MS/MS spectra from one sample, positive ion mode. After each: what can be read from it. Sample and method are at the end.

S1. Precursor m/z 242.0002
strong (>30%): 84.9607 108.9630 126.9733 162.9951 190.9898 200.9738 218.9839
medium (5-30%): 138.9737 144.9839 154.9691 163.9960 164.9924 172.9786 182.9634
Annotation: Reads as inorganic or metal-containing ion. Eluted at 13 s.

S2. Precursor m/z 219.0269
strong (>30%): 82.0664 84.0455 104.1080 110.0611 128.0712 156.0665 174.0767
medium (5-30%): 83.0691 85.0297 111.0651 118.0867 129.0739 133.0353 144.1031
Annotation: Reads as inorganic or metal-containing ion. This scan alone may not settle the call. Eluted at 15 s.

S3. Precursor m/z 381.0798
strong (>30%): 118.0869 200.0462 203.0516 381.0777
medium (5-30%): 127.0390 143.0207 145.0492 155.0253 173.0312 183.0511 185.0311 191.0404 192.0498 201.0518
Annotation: Small ions: 118.0869 C5H12NO2+. No formula scored well. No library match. Eluted at 16 s.

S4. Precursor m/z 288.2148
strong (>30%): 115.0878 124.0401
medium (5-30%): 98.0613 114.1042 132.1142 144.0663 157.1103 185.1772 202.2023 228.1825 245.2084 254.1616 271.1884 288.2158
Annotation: C11H26N7O2+; most likely C11H25N7O2 as [M+H]+. No structure assigned. This scan alone may not settle the call. Eluted at 27 s.
Peak assignments: m/z 288.2158 precursor; m/z 271.1884 C11H23N6O2+ loss of NH3; m/z 245.2084 C10H25N6O+ loss of HNCO; m/z 228.1825 C10H22N5O+ loss of CH4N2O; m/z 185.1772 C9H21N4+; m/z 132.1142 C5H14N3O+; m/z 124.0401 C6H6NO2+; m/z 115.0878 C5H11N2O+; m/z 98.0613 C5H8NO+

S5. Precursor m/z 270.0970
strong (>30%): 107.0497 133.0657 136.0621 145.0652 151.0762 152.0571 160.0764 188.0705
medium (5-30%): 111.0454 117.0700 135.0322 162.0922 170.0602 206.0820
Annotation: Best ion formula, uncertain: C12H16NO6+. This scan alone may not settle the call. Eluted at 28 s.
Structure candidates for C12H15NO6 [M+H]+, most likely first: NC(CC(O)(Cc1ccc(O)cc1)C(=O)O)C(=O)O: 10%; not listed: 90%
Peak assignments: m/z 206.0820 C11H12NO3+ loss of CH2O2 + H2O; m/z 170.0602 C11H8NO+; m/z 162.0922 C10H12NO+; m/z 160.0764 C10H10NO+; m/z 152.0571 C4H10NO5+; m/z 151.0762 C9H11O2+; m/z 145.0652 C10H9O+; m/z 136.0621 C4H10NO4+; m/z 135.0322 C7H5NO2+•; m/z 133.0657 C9H9O+; m/z 117.0700 C9H9+; m/z 111.0454 C6H7O2+; m/z 107.0497 C7H7O+

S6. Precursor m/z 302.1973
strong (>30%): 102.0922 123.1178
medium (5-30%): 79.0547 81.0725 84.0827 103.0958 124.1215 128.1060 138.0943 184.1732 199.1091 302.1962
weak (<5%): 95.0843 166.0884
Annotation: Best ion formula, uncertain: C15H28NO5+. This scan alone may not settle the call. Eluted at 51 s.
Peak assignments: m/z 302.1962 precursor; m/z 123.1178 C9H15+; m/z 102.0922 C5H12NO+; m/z 79.0547 C6H7+

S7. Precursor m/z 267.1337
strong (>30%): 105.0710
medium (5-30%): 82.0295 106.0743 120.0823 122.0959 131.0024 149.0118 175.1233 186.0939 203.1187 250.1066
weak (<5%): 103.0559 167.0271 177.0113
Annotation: Losses from the precursor: CH2O2 + H2O to 203.1187. Tentative formulas, best first: C13H19N2O4+ (57% of fragment height). The first would be C13H18N2O4 as [M+H]+. Under C13H19N2O4+: fragments: 203.1187 C12H15N2O+, 175.1233 C11H15N2+, 120.0823 C8H10N+, 105.0710 C8H9+, 82.0295 C4H4NO+. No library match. Eluted at 120 s.

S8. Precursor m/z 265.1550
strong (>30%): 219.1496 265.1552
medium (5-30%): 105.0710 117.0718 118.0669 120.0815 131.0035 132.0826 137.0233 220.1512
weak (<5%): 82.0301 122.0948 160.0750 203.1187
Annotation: C14H21N2O3+; most likely C14H20N2O3 as [M+H]+. No structure assigned. Eluted at 128 s.
Peak assignments: m/z 265.1552 precursor; m/z 219.1496 C13H19N2O+ loss of CH2O2; m/z 203.1187 C12H15N2O+ loss of C2H6O2; m/z 137.0233 C7H5O3+; m/z 120.0815 C8H10N+; m/z 105.0710 C8H9+; m/z 82.0301 C4H4NO+

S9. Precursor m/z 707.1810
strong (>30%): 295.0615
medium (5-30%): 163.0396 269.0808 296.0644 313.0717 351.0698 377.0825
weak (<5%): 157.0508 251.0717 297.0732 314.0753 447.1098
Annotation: C32H35O18+; most likely C32H34O18 as [M+H]+. No structure assigned. Likely class: Aryltetralin lignans. Eluted at 146 s.
Structure candidates for C32H34O18 [M+H]+, most likely first: O=C(OC1CC(O)(C(=O)O)CC(O)C1O)C1=Cc2cc(O)c(O)cc2C(c2ccc(O)c(O)c2)C1C(=O)OC1CC(O)(C(=O)O)CC(O)C1O: 50%; O=C(C=Cc1cc(O)c2c(c1)C(c1ccc(O)c(O)c1)C(C(=O)OC1CC(O)(C(=O)O)CC(O)C1O)O2)OC1CC(O)(C(=O)O)CC(O)C1O: 4%; O=C(C=Cc1ccc(O)c2c1C(C(=O)OC1CC(O)(C(=O)O)CC(O)C1O)C(c1ccc(O)c(O)c1)O2)OC1CC(O)(C(=O)O)CC(O)C1O: 4%; O=C(C=Cc1cc(O)c2c(c1)C(C(=O)OC1CC(O)(C(=O)O)CC(O)C1O)C(c1ccc(O)c(O)c1)O2)OC1CC(O)(C(=O)O)CC(O)C1O: 3%; not listed: 39%
Peak assignments: m/z 377.0825 C25H13O4+; m/z 313.0717 C17H13O6+; m/z 295.0615 C17H11O5+; m/z 269.0808 C16H13O4+; m/z 163.0396 C9H7O3+

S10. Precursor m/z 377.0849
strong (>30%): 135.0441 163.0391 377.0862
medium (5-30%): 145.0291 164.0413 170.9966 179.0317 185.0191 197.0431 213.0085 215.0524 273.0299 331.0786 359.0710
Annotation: [M+Na]+ of C16H18O9; best candidate, uncertain: Chlorogenic Acid, O=C(C=Cc1ccc(O)c(O)c1)OC1CC(O)(C(=O)O)CC(O)C1O. Eluted at 147 s.
Structure candidates for C16H18O9 [M+Na]+, most likely first: Chlorogenic Acid, O=C(C=Cc1ccc(O)c(O)c1)OC1CC(O)(C(=O)O)CC(O)C1O: 54%; Cryptochlorogenic acid, O=C(C=Cc1ccc(O)c(O)c1)OC1C(O)CC(O)(C(=O)O)CC1O: 13%; 1-Caffeoylquinic acid, O=C(C=Cc1ccc(O)c(O)c1)OC1(C(=O)O)CC(O)C(O)C(O)C1: 5%; not listed: 28%
Peak assignments: m/z 377.0862 precursor; m/z 197.0431 C7H10NaO5+; m/z 179.0317 C7H8NaO4+; m/z 163.0391 C9H7O3+; m/z 145.0291 C9H5O2+; m/z 135.0441 C8H7O2+

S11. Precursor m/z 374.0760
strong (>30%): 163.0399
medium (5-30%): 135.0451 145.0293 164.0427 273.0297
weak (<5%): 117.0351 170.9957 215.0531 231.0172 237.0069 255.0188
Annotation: Tentative formulas, best first: C13H17N3O8P+ (89% of fragment height). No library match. Eluted at 149 s.

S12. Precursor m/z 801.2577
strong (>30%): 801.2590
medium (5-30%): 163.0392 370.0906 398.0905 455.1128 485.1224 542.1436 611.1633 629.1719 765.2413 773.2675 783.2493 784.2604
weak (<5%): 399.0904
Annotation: Losses from the precursor: H2O to 783.2493, CO to 773.2675, 2 H2O to 765.2413. No formula scored well. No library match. Eluted at 152 s.

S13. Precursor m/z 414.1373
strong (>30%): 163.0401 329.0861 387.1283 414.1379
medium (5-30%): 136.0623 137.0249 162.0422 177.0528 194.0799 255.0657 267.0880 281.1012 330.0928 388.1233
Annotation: Best ion formula, uncertain: C16H25NNaO10+. Another ion of the same compound would help confirm this. Eluted at 153 s.
Peak assignments: m/z 414.1379 precursor; m/z 388.1233 C14H23NNaO10+ loss of C2H2; m/z 387.1283 C15H24NaO10+ loss of HCN; m/z 329.0861 C12H18NaO9+ loss of C4H7NO; m/z 281.1012 C12H18NaO6+; m/z 267.0880 C13H15O6+; m/z 194.0799 C8H13NNaO3+; m/z 177.0528 C8H10NaO3+; m/z 163.0401 C9H7O3+; m/z 137.0249 C7H5O3+

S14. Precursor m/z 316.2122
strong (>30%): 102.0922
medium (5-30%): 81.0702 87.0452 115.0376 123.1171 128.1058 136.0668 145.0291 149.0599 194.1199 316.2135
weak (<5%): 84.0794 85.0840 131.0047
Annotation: C16H30NO5+; most likely C16H29NO5 as [M+H]+. No structure assigned. Eluted at 155 s.
Structure candidates for C16H29NO5 [M+H]+, most likely first: COC(=O)CCC(=O)OCCN1C(C)(C)CC(O)CC1(C)C: 11%; CC1(C)CC(OC(=O)CCCC(=O)O)CC(C)(C)N1CCO (in silico): 3%; COC(=O)CCC(=O)OC1CC(C)(C)N(CCO)C(C)(C)C1 (in silico): 3%; not listed: 83%
Peak assignments: m/z 316.2135 precursor; m/z 149.0599 C9H9O2+; m/z 145.0291 C9H5O2+; m/z 123.1171 C9H15+; m/z 102.0922 C5H12NO+; m/z 87.0452 C4H7O2+; m/z 81.0702 C6H9+

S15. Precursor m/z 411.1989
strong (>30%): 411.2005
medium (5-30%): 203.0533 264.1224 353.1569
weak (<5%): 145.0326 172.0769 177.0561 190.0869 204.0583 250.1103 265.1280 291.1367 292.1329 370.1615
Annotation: Best ion formula, uncertain: C19H32NaO8+. This scan alone may not settle the call. Eluted at 158 s.
Peak assignments: m/z 411.2005 precursor; m/z 292.1329 C16H20O5+•; m/z 203.0533 C6H12NaO6+; m/z 177.0561 C10H9O3+

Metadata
Species: Ceratotherium simum simum
MS platform: maXis
Study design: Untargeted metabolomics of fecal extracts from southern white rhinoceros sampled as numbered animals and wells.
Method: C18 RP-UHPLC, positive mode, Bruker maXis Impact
Material: feces
Extract: methanol
Dataset: SD Zoo - TheWilds - Maxis
Tags: Rhino, fecal
